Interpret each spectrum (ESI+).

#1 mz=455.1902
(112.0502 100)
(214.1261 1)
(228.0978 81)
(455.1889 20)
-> [2M+H]+ of C9H13N3O4; best candidate, uncertain: Deoxycytidine, N=c1ccn(C2CC(O)C(CO)O2)c(O)n1. Another ion of the same compound would help confirm this. It comes off at 11.4 min.
Annotated peaks: 112.0502 = C4H6N3O+; 228.0978 = C9H14N3O4+; 455.1889 = C18H27N6O8+ precursor

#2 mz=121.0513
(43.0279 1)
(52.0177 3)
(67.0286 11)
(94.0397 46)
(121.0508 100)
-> [M+H]+ of C5H4N4, probably Purine, c1ncc2nc[nH]c2n1. It comes off at 11.3 min.
Annotated peaks: 52.0177 = C3H2N+ (loss of C2H3N3); 67.0286 = C3H3N2+ (loss of C2H2N2); 94.0397 = C4H4N3+ (loss of HCN); 121.0508 = C5H5N4+ precursor
Structure candidates for C5H4N4 [M+H]+, most likely first: Purine, c1ncc2nc[nH]c2n1 0.86; other 0.14

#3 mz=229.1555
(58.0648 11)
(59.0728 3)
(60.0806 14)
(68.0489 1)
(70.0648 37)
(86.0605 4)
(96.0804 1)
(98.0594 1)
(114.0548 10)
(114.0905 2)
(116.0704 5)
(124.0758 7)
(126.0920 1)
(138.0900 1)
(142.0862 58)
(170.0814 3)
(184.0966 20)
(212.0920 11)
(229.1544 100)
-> [M]+ of C11H21N2O3, probably Tmap, CC(C(=O)N1CCCC1C(=O)[O-])[N+](C)(C)C. Likely class: Carboxylic acids and derivatives. It comes off at 10.9 min.
Annotated peaks: 58.0648 = C3H8N+ (loss of C8H13NO3); 60.0806 = C3H10N+ protonated trimethylamine; 70.0648 = C4H8N+ pyrrolinium (proline/pyrrolidine immonium); 86.0605 = C4H8NO+ (loss of C7H13NO2); 114.0548 = C5H8NO2+ (loss of C6H13NO); 116.0704 = C5H10NO2+ (loss of C6H11NO); 124.0758 = C7H10NO+ (loss of C4H11NO2); 142.0862 = C7H12NO2+ (loss of C4H9NO); 170.0814 = C8H12NO3+ (loss of C3H9N); 184.0966 = C9H14NO3+ (loss of C2H7N); 229.1544 = C11H21N2O3+ precursor
Structure candidates for C11H20N2O3 [M]+, most likely first: Tmap, CC(C(=O)N1CCCC1C(=O)[O-])[N+](C)(C)C 0.77; other 0.23

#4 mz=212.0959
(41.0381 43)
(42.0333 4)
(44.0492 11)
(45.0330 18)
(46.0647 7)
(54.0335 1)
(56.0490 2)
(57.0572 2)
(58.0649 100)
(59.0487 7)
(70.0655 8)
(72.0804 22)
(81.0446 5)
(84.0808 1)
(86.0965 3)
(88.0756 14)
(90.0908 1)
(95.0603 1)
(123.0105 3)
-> [M]+ of C7H18NO4S, probably C[N+](C)(CCO)CCCS(=O)(=O)[O-]. Likely class: Organic sulfonic acids and derivatives. It comes off at 10.5 min.
Annotated peaks: 41.0381 = C3H5+ (loss of C4H13NO4S); 42.0333 = C2H4N+ (loss of C5H14O4S); 44.0492 = C2H6N+ (loss of C5H12O4S); 45.0330 = C2H5O+ (loss of C5H13NO3S); 46.0647 = C2H8N+ (loss of C5H10O4S); 58.0649 = C3H8N+ dimethyliminium; 59.0487 = C3H7O+ (loss of C4H11NO3S); 70.0655 = C4H8N+ (loss of C3H10O4S); 72.0804 = C4H10N+ (loss of C3H8O4S); 88.0756 = C4H10NO+ (loss of C3H8O3S)
Structure candidates for C7H17NO4S [M]+, most likely first: C[N+](C)(CCO)CCCS(=O)(=O)[O-] 0.81; other 0.19

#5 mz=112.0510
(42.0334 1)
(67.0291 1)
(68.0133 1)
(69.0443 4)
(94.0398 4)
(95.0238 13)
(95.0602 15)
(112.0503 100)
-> Composition C4H6N3O+; not identified further. It comes off at 11.3 min.
Annotated peaks: 42.0334 = C2H4N+ (loss of C2H2N2O); 67.0291 = C3H3N2+ (loss of CH3NO); 69.0443 = C3H5N2+ (loss of HNCO); 94.0398 = C4H4N3+ (loss of H2O); 95.0238 = C4H3N2O+ (loss of NH3); 112.0503 = C4H6N3O+ precursor

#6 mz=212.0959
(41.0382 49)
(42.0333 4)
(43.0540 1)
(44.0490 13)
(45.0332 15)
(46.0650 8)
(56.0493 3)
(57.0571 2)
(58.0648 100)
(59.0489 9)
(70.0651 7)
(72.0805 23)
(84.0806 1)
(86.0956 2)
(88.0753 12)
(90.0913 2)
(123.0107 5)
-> [M]+ of C7H18NO4S, probably C[N+](C)(CCO)CCCS(=O)(=O)[O-]. Likely class: Organic sulfonic acids and derivatives. It comes off at 11.0 min.
Annotated peaks: 41.0382 = C3H5+ (loss of C4H13NO4S); 42.0333 = C2H4N+ (loss of C5H14O4S); 44.0490 = C2H6N+ (loss of C5H12O4S); 45.0332 = C2H5O+ (loss of C5H13NO3S); 46.0650 = C2H8N+ (loss of C5H10O4S); 58.0648 = C3H8N+ dimethyliminium; 59.0489 = C3H7O+ (loss of C4H11NO3S); 70.0651 = C4H8N+ (loss of C3H10O4S); 72.0805 = C4H10N+ (loss of C3H8O4S); 88.0753 = C4H10NO+ (loss of C3H8O3S); 123.0107 = C3H7O3S+ (loss of C4H11NO)
Structure candidates for C7H17NO4S [M]+, most likely first: C[N+](C)(CCO)CCCS(=O)(=O)[O-] 0.81; other 0.19

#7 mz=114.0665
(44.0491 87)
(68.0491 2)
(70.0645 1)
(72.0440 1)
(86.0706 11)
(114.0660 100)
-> [M+H]+ of C4H7N3O, probably Creatinine, CN1CC(=O)NC1=N. Likely class: Carboxylic acids and derivatives. It comes off at 10.5 min.
Annotated peaks: 44.0491 = C2H6N+ (loss of C2H2N2O); 86.0706 = C3H8N3+ (loss of CO); 114.0660 = C4H8N3O+ precursor
Structure candidates for C4H7N3O [M+H]+, most likely first: Creatinine, CN1CC(=O)NC1=N 0.85; other 0.15

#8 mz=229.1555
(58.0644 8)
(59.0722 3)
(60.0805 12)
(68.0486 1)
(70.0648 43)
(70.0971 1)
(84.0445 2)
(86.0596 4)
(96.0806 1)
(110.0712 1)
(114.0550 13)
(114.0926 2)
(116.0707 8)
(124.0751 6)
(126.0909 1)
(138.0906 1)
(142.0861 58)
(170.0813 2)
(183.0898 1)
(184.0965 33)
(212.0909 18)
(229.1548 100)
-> [M]+ of C11H21N2O3, probably Tmap, CC(C(=O)N1CCCC1C(=O)[O-])[N+](C)(C)C. Likely class: Carboxylic acids and derivatives. It comes off at 10.9 min.
Annotated peaks: 58.0644 = C3H8N+ (loss of C8H13NO3); 60.0805 = C3H10N+ protonated trimethylamine; 70.0648 = C4H8N+ pyrrolinium (proline/pyrrolidine immonium); 86.0596 = C4H8NO+ (loss of C7H13NO2); 114.0550 = C5H8NO2+ (loss of C6H13NO); 116.0707 = C5H10NO2+ (loss of C6H11NO); 124.0751 = C7H10NO+ (loss of C4H11NO2); 142.0861 = C7H12NO2+ (loss of C4H9NO); 184.0965 = C9H14NO3+ (loss of C2H7N); 229.1548 = C11H21N2O3+ precursor
Structure candidates for C11H20N2O3 [M]+, most likely first: Tmap, CC(C(=O)N1CCCC1C(=O)[O-])[N+](C)(C)C 0.77; other 0.23

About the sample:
Species: Mus musculus
Mass spectrometer: Agilent 6545 series quadrupole
Sample metadata: material: feces; strain: C57BL/6; mouse group: A; time: day 8
Title: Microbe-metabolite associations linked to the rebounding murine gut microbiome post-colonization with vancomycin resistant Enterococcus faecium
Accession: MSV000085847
